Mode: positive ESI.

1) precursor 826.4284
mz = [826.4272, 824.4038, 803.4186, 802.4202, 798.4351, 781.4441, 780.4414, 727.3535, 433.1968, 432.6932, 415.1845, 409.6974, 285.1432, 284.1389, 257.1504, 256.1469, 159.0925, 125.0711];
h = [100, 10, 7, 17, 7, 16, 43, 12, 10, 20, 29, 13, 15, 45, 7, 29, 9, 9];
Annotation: Precursor loses CO to 798.4351. Fragments with one fitting formula: 159.0925 C10H11N2+. Formula: undetermined. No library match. It comes off at 4.7 min.

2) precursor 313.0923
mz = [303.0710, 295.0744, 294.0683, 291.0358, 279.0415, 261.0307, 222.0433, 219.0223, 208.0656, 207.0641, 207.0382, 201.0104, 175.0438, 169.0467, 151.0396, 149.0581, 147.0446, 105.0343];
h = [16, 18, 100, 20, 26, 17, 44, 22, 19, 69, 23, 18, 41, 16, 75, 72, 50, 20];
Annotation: Precursor loses C6H10O5 to 151.0396. Tentative composition C14H17O8+. This spectrum alone may not be enough to confirm it. Some main peaks are unassigned, so the spectrum may be mixed. It comes off at 1.9 min.

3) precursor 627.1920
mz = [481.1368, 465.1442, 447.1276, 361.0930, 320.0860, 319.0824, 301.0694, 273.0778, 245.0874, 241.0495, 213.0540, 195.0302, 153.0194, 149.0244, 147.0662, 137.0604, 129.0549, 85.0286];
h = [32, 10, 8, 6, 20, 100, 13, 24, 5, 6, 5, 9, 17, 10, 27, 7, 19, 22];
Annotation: [M+H]+ of C28H34O16; a weak lead is COc1cc(C2Oc3cc(O)cc(O)c3C(=O)C2OC2OC(COC3OC(C)C(O)C(O)C3O)C(O)C(O)C2O)ccc1O or something close to it. Class: Flavonoids. (p = 0.52). It comes off at 1.9 min.
Ranked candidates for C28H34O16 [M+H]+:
- COc1cc(C2Oc3cc(O)cc(O)c3C(=O)C2OC2OC(COC3OC(C)C(O)C(O)C3O)C(O)C(O)C2O)ccc1O, p=0.08
- COc1ccc(C2Oc3cc(OC4OC(CO)C(O)C(O)C4OC4OC(C)C(O)C(O)C4O)cc(O)c3C(=O)C2O)cc1O, p=0.07
- other, p=0.85

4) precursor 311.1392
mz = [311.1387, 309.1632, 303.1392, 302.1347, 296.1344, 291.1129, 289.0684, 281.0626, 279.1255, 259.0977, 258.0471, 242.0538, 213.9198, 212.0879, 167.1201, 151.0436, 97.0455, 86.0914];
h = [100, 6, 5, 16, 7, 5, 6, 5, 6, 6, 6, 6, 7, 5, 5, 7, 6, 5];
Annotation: Tentative composition C18H19N2O3+. A better scan would help confirm this. It comes off at 3.7 min.

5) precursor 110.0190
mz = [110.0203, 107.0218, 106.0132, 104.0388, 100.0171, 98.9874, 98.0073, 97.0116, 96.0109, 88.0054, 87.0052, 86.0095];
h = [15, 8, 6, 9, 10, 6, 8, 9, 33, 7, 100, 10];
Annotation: Probably not a sample metabolite as such: magnesium adduct ion, MgC2H7O2Na+. A better scan would help confirm this. (p = 0.79). It comes off at 7.0 min.

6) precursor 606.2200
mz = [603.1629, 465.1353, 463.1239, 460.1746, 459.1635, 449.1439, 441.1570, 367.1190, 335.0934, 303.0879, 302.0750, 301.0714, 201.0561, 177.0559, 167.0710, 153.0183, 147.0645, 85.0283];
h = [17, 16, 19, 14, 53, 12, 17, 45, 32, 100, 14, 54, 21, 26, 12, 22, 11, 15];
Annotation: Tentative composition C29H36NO13+. (p = 0.61). It comes off at 2.8 min.

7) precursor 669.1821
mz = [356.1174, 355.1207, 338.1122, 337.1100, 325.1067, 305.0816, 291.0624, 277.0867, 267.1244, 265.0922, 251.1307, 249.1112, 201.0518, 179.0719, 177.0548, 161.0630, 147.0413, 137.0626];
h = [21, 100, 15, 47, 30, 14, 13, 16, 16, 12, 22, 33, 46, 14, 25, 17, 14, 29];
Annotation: Tentative composition C31H34NaO15+. (p = 0.83). It comes off at 2.9 min.

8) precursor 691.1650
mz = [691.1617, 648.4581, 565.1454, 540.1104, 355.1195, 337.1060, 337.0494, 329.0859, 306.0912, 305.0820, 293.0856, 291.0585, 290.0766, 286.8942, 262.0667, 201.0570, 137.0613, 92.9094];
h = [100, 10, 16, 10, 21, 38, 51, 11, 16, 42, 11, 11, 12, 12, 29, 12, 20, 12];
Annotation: Formula: undetermined. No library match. It comes off at 4.0 min.

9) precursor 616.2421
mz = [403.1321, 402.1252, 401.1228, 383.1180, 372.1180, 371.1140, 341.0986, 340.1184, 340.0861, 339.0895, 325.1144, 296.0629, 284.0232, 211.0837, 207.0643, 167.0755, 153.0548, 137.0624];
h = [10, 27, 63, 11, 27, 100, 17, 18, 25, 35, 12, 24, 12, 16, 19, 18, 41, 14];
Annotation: Tentative composition C31H38NO12+. Another ion of the same compound would help confirm this. It comes off at 3.7 min.

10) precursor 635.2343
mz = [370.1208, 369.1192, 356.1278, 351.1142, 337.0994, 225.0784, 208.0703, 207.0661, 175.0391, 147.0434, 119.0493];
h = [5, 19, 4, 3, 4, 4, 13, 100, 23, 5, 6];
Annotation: Tentative composition C31H39O14+. (p = 0.60). It comes off at 3.5 min.

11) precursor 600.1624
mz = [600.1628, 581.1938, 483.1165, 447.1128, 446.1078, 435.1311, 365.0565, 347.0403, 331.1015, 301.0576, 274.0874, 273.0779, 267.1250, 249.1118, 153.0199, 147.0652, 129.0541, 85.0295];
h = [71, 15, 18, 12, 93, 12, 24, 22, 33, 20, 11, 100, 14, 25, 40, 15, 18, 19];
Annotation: Fragments with one fitting formula: 85.0295 C4H5O2+. Formula: undetermined. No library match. It comes off at 2.6 min.

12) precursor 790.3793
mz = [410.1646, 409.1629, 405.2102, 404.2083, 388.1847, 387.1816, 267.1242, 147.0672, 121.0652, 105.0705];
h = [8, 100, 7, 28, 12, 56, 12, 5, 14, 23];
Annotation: Likely formula C22H26O6 ([2M+NH4]+, ion C44H56NO12+). Another ion of the same compound would help confirm this. (p = 0.76). It comes off at 5.3 min.

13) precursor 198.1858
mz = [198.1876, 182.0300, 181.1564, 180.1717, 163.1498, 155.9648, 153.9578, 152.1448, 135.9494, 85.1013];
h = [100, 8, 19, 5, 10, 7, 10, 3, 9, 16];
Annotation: Precursor loses H2O + NH3 to 163.1498, C2H6O to 152.1448. Tentative composition C12H24NO+. It comes off at 9.4 min.

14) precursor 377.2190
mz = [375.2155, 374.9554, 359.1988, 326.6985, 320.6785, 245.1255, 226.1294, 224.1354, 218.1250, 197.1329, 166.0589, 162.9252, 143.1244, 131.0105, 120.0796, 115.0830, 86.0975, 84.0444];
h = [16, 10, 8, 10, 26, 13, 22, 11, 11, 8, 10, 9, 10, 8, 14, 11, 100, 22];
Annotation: Fragments with one fitting formula: 86.0975 C5H12N+, 84.0444 C4H6NO+. Formula: undetermined. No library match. It comes off at 4.5 min.

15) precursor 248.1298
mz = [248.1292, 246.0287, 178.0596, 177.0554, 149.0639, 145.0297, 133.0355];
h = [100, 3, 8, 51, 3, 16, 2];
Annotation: Tentative composition C14H18NO3+. Another ion of the same compound would help confirm this. (p = 0.80). It comes off at 1.5 min.

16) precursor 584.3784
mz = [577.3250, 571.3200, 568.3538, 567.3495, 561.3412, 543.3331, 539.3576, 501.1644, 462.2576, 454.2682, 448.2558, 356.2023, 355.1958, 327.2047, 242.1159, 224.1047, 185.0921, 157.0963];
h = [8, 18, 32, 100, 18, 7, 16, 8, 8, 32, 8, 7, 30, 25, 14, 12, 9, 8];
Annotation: Precursor loses CH3NO to 539.3576. Tentative composition C27H50N7O7+. Another ion of the same compound would help confirm this. It comes off at 3.7 min.

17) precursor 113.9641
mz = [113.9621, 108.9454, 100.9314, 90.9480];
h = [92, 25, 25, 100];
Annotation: Reads as inorganic or metal-containing ion. A better scan would help confirm this. (p = 0.72). It comes off at 2.4 min.

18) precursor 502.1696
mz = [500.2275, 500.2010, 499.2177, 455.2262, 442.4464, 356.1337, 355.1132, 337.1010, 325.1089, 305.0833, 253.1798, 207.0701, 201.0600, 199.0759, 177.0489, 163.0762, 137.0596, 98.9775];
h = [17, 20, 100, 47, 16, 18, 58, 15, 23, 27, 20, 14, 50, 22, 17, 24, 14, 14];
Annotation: Formula: undetermined. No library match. It comes off at 2.8 min.

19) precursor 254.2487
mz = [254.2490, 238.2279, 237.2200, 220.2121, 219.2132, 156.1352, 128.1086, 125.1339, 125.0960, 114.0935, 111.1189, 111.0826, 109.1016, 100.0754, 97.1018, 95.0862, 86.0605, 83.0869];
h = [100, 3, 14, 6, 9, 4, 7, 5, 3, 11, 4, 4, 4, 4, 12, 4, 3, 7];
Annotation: The ion is C16H32NO+. It comes off at 8.2 min.

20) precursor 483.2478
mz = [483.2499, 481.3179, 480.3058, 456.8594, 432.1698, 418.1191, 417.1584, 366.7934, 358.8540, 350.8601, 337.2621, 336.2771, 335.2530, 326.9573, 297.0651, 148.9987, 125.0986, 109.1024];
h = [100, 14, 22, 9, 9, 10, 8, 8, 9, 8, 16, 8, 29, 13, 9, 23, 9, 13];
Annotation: Tentative composition C23H41NaO7P+. Another ion of the same compound would help confirm this. It comes off at 7.4 min.

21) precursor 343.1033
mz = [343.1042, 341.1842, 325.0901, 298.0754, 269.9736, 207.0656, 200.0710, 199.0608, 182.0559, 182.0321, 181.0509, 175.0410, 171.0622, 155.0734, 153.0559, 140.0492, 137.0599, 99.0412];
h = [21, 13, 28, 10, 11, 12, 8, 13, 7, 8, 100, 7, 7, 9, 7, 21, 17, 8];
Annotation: Precursor loses C6H10O5 to 181.0509. Likely formula C15H18O9 ([M+H]+, ion C15H19O9+). (p = 0.78). It comes off at 1.9 min.

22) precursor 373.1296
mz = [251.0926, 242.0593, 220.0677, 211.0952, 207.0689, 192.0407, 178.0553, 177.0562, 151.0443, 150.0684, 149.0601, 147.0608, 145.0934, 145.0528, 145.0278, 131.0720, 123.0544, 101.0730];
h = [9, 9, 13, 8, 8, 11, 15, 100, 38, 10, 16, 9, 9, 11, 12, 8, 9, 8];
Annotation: Tentative composition C20H21O7+. (p = 0.83). It comes off at 2.0 min.

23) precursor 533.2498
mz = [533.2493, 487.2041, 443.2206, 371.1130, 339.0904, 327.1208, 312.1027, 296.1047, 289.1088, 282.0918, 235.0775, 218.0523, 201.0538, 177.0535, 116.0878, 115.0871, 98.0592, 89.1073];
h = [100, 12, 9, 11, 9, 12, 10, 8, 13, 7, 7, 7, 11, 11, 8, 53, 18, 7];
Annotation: Fragments with one fitting formula: 115.0871 C5H11N2O+, 89.1073 C4H13N2+. Formula: undetermined. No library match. It comes off at 2.2 min.

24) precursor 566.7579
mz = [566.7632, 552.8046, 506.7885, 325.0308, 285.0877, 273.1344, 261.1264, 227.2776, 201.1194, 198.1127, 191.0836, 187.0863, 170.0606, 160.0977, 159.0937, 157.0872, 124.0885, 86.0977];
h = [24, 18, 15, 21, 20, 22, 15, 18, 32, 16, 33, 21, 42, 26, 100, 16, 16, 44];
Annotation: Fragments with one fitting formula: 157.0872 C8H13O3+. Formula: undetermined. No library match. It comes off at 4.9 min.

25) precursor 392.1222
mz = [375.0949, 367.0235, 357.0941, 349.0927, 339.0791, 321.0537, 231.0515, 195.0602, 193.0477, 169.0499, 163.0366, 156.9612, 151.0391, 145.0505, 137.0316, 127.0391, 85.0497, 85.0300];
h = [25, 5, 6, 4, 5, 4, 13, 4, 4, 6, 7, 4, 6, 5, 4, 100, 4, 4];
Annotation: Formula: undetermined. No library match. It comes off at 1.1 min.

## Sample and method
Source: Citrus sinensis
Mass spectrometer: maXis 4G
Preparation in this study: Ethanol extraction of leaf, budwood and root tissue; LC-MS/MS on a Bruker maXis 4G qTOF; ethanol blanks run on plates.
Material: Budwood
Extract: ethanol
Disease rating: 1
Setting: orchard grove
Health: Non-Survivor
Strain: Ruby Red scion
Genotype: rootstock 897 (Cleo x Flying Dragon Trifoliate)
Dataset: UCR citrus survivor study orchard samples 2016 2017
